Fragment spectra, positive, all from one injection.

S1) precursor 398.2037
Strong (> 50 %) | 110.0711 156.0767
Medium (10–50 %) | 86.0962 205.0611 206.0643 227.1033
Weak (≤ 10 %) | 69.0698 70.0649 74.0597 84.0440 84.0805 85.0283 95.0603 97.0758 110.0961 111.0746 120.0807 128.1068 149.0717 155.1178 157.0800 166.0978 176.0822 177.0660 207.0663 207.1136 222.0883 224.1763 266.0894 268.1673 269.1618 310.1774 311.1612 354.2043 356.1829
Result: Main product ions: 227.1033 C10H15N2O4+, 205.0611 C10H9N2O3+, 156.0767 C6H10N3O2+, 110.0711 C5H8N3+, 86.0962 C5H12N+, 84.0805 C5H10N+. Tentatively CC(C)CC(NC(=O)C(N)CCC(=O)O)C(=O)NC(Cc1cnc[nH]1)C(=O)O or a related isomer (C17H27N5O6, [M+H]+). tR 1.9 min.

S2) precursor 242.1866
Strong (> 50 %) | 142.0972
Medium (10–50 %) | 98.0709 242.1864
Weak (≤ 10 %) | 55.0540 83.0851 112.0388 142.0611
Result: Assigned ions: 142.0972 C6H12N3O+, 98.0709 C4H8N3+, 55.0540 C4H7+. Tentative composition C12H24N3O2+. tR 2.0 min.

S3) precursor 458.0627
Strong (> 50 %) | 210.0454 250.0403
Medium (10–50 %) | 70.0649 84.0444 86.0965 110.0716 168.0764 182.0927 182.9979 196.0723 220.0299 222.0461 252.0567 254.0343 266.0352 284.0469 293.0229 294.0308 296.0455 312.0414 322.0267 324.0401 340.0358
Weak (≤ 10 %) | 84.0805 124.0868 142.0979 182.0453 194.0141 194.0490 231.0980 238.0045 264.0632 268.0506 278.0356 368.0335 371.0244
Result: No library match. No confident formula. Small ions: 168.0764 C7H10N3O2+, 124.0868 C6H10N3+, 86.0965 C5H12N+, 84.0805 C5H10N+, 84.0444 C4H6NO+, 70.0649 C4H8N+. tR 1.9 min.

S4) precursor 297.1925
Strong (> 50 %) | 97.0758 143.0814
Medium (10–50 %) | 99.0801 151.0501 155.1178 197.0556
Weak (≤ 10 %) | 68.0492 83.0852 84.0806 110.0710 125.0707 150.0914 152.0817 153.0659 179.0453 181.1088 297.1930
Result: Fragment formulas: 155.1178 C8H15N2O+, 151.0501 C7H7N2O2+, 143.0814 C6H11N2O2+, 97.0758 C5H9N2+. Tentative composition C14H25N4O3+. tR 2.0 min.

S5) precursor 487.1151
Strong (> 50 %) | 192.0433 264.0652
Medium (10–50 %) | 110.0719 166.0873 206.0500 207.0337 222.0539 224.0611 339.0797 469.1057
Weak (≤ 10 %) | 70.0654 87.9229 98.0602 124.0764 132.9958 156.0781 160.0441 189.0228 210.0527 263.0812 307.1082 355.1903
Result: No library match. No confident formula. Small ions: 98.0602 C5H8NO+, 70.0654 C4H8N+. tR 1.9 min.

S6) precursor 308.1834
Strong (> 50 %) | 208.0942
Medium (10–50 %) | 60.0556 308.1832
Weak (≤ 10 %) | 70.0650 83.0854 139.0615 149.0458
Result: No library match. No confident formula. tR 2.0 min.

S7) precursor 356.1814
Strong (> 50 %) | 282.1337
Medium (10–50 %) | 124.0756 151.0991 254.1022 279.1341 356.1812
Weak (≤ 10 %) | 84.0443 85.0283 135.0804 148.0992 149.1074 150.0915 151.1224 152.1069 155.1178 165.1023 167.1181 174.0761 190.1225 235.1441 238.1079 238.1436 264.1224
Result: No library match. Formula candidates: C16H26N3O6+ (100% of fragment height). If right, neutral C16H25N3O6, [M+H]+. If C16H26N3O6+: assigned ions: 282.1337 C14H20NO5+, 279.1341 C14H19N2O4+, 254.1022 C12H16NO5+, 135.0804 C9H11O+, 124.0756 C7H10NO+, 85.0283 C4H5O2+. tR 1.9 min.

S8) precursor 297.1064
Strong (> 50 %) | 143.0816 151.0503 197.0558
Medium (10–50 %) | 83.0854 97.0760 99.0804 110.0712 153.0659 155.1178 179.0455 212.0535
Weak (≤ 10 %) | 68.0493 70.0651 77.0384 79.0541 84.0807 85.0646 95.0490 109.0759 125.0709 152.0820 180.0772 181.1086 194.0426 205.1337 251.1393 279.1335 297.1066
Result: C11H18N2NaO6+; most likely C11H18N2O6 as [M+Na]+. No structure assigned. A better scan would help confirm this. tR 2.0 min.

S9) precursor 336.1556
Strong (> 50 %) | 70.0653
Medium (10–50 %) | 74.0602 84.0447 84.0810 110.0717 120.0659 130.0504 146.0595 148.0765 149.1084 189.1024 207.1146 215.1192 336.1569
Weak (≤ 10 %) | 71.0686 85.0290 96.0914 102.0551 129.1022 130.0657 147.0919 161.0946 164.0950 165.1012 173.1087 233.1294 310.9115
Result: C16H22N3O5+; most likely C16H21N3O5 as [M+H]+. No structure assigned. A better scan would help confirm this. tR 1.9 min.

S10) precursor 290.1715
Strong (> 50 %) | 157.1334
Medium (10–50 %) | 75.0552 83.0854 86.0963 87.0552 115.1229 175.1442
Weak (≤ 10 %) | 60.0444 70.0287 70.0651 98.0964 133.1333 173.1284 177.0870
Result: Fragments: 157.1334 C8H17N2O+, 115.1229 C6H15N2+, 87.0552 C3H7N2O+, 86.0963 C5H12N+, 83.0854 C6H11+, 75.0552 C2H7N2O+. Tentative composition C12H24N3O5+. tR 2.0 min.

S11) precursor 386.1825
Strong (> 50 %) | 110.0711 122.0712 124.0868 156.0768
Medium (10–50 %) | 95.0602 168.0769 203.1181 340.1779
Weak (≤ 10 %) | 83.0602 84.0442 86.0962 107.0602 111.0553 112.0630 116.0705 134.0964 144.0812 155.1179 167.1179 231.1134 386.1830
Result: Peaks explained: 156.0768 C6H10N3O2+, 124.0868 C6H10N3+, 110.0711 C5H8N3+. Tentative composition C19H24N5O4+. tR 1.9 min.

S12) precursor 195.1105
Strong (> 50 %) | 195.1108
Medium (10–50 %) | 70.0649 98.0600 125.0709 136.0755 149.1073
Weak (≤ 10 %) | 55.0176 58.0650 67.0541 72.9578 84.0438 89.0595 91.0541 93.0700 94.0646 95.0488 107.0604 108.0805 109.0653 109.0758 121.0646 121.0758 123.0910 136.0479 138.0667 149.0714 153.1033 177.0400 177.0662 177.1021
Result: C8H16N2NaO2+; most likely C8H16N2O2 as [M+Na]+. No structure assigned. This ion alone may not settle the call. tR 1.9 min.

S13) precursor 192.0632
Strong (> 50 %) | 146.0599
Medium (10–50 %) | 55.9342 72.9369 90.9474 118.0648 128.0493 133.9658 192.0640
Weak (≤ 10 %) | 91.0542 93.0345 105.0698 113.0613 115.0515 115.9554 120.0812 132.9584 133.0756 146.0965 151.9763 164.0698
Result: Main product ions: 146.0599 C9H8NO+, 128.0493 C9H6N+. C10H10NO3+; most likely C10H9NO3 as [M+H]+. No structure assigned. tR 2.0 min.

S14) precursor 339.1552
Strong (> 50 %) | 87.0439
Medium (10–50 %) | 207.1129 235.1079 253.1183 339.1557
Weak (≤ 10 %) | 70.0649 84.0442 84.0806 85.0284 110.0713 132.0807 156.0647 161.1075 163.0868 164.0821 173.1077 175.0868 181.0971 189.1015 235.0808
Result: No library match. Formula candidates: C16H23N2O6+ (85% of fragment height). If right, neutral C16H22N2O6, [M+H]+. If C16H23N2O6+: fragments: 235.1079 C12H15N2O3+, 87.0439 C4H7O2+. Precursor loses C5H8O4 to 207.1129. tR 1.9 min.

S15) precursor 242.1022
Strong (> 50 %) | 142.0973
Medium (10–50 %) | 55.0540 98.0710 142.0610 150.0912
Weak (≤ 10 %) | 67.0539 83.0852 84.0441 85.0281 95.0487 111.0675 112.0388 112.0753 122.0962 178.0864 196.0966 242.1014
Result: Composition C11H16NO5+; not identified further. A better scan would help confirm this. Much of the strong signal is not assigned to this ion. tR 1.9 min.

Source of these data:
Source: Amycolatopsis japonicum
Acquired on: Orbitrap ID-X
Preparation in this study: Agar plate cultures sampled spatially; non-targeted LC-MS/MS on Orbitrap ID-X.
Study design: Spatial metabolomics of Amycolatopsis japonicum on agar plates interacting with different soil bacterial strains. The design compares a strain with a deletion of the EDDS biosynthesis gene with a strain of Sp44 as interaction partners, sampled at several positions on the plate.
Setting: agar plate
Dataset: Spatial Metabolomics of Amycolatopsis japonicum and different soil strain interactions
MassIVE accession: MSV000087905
